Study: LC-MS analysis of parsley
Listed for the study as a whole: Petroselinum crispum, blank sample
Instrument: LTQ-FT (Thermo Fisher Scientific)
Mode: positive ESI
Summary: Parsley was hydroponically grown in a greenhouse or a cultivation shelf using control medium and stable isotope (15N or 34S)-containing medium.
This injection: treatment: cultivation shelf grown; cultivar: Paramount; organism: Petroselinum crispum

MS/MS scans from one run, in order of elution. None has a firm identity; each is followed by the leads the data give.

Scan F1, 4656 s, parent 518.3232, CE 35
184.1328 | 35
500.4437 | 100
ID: Ion formula probably C26H49NO7P+. This scan alone may not settle the call. Much of the strong signal is not assigned to this ion. The spectrum may be mixed.

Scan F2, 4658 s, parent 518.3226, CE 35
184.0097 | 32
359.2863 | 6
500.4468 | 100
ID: Ion formula probably C26H49NO7P+. This scan alone may not settle the call. Much of the strong signal is not assigned to this ion. The spectrum may be mixed.

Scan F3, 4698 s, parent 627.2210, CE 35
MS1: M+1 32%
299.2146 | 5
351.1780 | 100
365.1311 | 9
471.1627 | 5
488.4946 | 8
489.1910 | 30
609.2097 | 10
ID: Losses from the precursor: H2O to 609.2097. Tentative formulas, best first: C35H32N4NaO6+ (75% of fragment height). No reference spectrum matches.

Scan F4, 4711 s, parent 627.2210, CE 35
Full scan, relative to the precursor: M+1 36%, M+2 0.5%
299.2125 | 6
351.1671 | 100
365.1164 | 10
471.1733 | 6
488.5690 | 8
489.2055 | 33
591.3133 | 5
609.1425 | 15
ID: Tentative formulas, best first: C35H32N4NaO6+ (71% of fragment height). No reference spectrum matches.

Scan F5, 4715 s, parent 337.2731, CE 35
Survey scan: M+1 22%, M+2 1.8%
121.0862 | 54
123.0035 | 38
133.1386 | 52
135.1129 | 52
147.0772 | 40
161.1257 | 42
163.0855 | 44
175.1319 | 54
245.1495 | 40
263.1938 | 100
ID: Low-mass fragments fit 135.1129 C5H15N2O2+, 121.0862 C5H13O3+. No formula scored well. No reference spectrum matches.

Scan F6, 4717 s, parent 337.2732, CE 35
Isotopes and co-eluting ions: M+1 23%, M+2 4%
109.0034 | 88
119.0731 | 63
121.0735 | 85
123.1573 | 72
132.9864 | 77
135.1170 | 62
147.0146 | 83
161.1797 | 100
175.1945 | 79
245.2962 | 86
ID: Low-mass fragments fit 135.1170 C10H15+. No formula scored well. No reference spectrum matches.

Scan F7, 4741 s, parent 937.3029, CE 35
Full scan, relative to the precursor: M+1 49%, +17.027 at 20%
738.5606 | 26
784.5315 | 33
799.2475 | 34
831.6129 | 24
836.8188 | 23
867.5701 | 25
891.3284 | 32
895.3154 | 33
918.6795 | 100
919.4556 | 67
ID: Ion formula probably C36H57O28+. Much of the strong signal is not assigned to this ion.

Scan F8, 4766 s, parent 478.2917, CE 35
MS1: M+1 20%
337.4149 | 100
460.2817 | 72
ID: Losses from the precursor: H2O to 460.2817. Ion formula probably C23H45NO7P+. This scan alone may not settle the call. Much of the strong signal is not assigned to this ion.

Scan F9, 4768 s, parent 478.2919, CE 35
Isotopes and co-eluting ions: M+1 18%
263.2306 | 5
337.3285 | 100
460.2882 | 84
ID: Ion formula probably C23H45NO7P+. This scan alone may not settle the call.

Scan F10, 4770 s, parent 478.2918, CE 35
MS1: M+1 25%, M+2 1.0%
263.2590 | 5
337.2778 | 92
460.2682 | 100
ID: Ion formula probably C23H45NO7P+. Much of the strong signal is not assigned to this ion.

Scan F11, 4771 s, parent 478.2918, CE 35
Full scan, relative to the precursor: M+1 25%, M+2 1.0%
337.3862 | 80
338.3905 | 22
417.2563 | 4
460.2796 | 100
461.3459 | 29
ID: Ion formula probably C23H45NO7P+. This scan alone may not settle the call. Much of the strong signal is not assigned to this ion.

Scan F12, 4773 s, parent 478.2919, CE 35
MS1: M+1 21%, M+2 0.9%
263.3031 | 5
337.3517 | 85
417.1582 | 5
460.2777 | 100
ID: Ion formula probably C23H45NO7P+. This scan alone may not settle the call.

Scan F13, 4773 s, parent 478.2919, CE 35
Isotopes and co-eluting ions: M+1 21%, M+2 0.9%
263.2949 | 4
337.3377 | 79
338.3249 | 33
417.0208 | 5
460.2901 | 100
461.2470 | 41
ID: Ion formula probably C23H45NO7P+. This scan alone may not settle the call. Much of the strong signal is not assigned to this ion.

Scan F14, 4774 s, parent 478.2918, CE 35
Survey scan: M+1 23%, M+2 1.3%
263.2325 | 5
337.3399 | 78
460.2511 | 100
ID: Ion formula probably C23H45NO7P+. This scan alone may not settle the call. Much of the strong signal is not assigned to this ion.

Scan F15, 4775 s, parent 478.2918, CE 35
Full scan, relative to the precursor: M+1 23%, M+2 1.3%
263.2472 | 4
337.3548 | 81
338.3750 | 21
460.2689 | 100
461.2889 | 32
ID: Ion formula probably C23H45NO7P+. This scan alone may not settle the call. Much of the strong signal is not assigned to this ion.
